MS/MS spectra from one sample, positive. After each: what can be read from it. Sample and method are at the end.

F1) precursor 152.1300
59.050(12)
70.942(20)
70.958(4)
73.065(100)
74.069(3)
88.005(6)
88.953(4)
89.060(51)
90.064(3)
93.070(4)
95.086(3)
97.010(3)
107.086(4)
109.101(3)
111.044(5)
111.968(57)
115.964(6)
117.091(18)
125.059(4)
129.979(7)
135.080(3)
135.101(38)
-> Formula: undetermined. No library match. It comes off at 875 s.

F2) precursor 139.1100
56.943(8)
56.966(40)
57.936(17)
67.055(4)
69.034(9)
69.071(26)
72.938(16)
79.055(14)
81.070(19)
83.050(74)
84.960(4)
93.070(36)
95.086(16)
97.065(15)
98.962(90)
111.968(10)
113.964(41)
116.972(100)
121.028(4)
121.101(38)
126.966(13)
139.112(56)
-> Fragments with one fitting formula: 121.101 C9H13+, 95.086 C7H11+, 93.070 C7H9+, 81.070 C6H9+, 79.055 C6H7+, 69.071 C5H9+. Formula: undetermined. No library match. It comes off at 875 s.

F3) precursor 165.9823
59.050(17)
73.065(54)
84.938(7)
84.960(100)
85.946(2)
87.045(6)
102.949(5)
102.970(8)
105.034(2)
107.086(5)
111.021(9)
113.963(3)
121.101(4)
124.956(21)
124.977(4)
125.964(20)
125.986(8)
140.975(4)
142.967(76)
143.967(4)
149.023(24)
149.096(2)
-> Likely inorganic or metal-containing ion. (p = 0.80). It comes off at 876 s.

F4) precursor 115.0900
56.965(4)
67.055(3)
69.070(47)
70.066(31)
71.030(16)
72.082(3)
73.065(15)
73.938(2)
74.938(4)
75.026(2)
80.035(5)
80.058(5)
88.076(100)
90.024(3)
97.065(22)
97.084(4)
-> Formula: undetermined. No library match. It comes off at 879 s.

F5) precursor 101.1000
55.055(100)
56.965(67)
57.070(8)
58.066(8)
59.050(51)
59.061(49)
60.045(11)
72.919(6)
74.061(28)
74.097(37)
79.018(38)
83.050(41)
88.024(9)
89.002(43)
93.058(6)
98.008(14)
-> Formula: undetermined. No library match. It comes off at 879 s.

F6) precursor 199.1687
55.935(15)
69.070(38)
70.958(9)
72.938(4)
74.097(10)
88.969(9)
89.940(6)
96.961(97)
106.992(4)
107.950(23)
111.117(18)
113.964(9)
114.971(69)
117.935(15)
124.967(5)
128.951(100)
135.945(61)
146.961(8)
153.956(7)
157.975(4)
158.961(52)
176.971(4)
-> Tentative composition C12H23O2+. Some main peaks are unassigned, so the spectrum may be mixed. It comes off at 880 s.

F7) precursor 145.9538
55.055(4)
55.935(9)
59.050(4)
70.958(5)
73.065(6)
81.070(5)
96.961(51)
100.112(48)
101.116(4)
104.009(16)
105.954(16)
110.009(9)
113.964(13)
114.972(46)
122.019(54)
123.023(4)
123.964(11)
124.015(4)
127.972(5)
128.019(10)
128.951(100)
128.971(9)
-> Probably not a sample metabolite as such: chromium adduct ion, CrCH4NO4+. (p = 0.53). It comes off at 881 s.

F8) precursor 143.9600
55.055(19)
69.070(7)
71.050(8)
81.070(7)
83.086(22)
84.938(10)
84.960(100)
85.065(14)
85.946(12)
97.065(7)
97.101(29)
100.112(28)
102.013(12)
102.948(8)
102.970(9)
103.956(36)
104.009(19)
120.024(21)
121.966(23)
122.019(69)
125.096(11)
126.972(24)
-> Formula: undetermined. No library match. It comes off at 881 s.

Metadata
Organisms in the study include: Bacteria, Fungi
Instrument: Q Exactive Plus
Study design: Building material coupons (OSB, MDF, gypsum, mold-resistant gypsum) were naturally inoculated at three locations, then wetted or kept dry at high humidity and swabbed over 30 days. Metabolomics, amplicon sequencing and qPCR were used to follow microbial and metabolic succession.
Material: building material coupon swab
Setting: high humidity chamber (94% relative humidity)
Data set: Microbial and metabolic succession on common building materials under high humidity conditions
